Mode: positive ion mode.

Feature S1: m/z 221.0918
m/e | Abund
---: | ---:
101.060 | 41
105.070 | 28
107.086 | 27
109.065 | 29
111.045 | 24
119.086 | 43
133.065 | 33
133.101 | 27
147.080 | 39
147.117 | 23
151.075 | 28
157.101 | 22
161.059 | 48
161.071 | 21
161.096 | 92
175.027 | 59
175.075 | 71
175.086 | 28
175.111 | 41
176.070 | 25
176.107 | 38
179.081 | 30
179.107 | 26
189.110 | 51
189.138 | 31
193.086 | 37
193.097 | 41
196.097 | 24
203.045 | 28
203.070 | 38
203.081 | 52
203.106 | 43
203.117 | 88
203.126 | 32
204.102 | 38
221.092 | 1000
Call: The ion is C11H13N2O3+. It comes off at 2.9 min.

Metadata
Species named by the depositors: Synechococcus and Environmental
MS platform: Q-Exactive HF
Preparation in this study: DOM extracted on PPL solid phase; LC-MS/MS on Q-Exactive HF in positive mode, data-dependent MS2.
Method: Q-Exactive HF, positive mode, MS2
Data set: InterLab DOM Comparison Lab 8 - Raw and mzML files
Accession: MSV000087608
